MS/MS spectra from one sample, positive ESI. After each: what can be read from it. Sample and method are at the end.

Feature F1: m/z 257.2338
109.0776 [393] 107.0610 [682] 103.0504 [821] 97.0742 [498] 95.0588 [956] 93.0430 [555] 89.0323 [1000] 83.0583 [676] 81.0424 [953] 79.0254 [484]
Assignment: No confident match or formula. RT 6.2 min.

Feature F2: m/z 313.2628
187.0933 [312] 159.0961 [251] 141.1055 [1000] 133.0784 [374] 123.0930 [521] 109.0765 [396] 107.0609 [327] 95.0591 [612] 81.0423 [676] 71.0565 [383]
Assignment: Fragments with one fitting formula: 109.0765 C6H9N2+. RT 6.2 min.

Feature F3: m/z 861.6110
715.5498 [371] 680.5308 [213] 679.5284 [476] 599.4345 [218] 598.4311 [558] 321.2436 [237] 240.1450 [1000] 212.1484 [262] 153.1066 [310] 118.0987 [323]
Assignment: C45H85N2O13+; most likely C45H84N2O13 as [M+H]+. No structure assigned. Another ion of the same compound would help confirm this. (p = 0.85). RT 6.3 min.

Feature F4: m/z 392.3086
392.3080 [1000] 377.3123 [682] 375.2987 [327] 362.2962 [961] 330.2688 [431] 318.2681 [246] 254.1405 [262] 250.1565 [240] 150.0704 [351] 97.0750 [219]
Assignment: Losses from the precursor: CH2O to 362.2962. RT 6.6 min.

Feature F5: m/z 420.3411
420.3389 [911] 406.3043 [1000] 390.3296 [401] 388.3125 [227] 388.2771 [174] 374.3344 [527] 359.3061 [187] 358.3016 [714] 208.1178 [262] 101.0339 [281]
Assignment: Losses from the precursor: CH2O to 390.3296, CH4O to 388.3125, CH2O2 to 374.3344. Fragments with one fitting formula: 101.0339 C3H5N2O2+. RT 6.5 min.

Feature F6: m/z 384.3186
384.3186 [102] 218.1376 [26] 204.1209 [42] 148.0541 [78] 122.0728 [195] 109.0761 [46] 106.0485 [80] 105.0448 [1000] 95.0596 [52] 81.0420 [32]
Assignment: Fragments with one fitting formula: 105.0448 C6H5N2+, 95.0596 C5H7N2+. RT 6.4 min.

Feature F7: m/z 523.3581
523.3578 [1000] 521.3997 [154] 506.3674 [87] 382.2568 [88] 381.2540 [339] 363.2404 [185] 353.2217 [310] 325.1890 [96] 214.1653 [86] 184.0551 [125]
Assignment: Unassigned. RT 6.4 min.

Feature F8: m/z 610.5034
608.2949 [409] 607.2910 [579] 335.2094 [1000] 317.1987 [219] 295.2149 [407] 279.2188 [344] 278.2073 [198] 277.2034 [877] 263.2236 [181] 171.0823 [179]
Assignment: No annotation. RT 6.6 min.

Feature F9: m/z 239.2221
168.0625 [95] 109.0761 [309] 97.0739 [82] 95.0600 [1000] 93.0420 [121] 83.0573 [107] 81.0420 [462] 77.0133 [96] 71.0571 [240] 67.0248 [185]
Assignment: Fragments with one fitting formula: 109.0761 C6H9N2+, 95.0600 C5H7N2+. RT 6.2 min.

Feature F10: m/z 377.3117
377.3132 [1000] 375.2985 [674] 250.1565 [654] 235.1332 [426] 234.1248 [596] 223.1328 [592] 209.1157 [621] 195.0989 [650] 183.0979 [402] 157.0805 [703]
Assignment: Not annotated. RT 6.3 min.

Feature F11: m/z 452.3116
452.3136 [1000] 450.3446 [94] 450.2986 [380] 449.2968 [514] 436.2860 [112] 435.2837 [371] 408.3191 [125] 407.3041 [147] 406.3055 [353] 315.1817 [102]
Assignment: Losses from the precursor: NH3 to 435.2837, CO2 to 408.3191, CH2O2 to 406.3055. RT 6.3 min.

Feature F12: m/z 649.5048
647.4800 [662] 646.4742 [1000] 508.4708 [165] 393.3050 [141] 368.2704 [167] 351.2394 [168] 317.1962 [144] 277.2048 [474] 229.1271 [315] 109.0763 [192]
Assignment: Fragments with one fitting formula: 109.0763 C6H9N2+. RT 6.4 min.

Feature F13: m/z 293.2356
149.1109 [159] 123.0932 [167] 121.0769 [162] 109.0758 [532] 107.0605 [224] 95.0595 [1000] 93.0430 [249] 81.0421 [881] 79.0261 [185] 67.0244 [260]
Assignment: Fragments with one fitting formula: 107.0605 C6H7N2+. RT 6.4 min.

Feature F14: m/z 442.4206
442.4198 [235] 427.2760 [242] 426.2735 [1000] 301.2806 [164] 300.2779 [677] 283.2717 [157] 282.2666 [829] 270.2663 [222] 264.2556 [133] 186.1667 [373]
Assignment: Unknown. RT 6.4 min.

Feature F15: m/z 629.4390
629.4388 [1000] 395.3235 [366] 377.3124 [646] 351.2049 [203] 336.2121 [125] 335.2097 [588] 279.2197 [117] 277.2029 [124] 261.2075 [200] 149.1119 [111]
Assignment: Unknown. RT 6.2 min.

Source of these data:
Source given for the study: Several mushrooms species
Acquired on: impact HD
Setting: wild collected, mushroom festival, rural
Material: mushroom fruiting body tissue
Extract: methanol
Study: Mount Pisgah Mushrooms 2019 Samples
Keywords: Mushrooms, Mount Pisgah
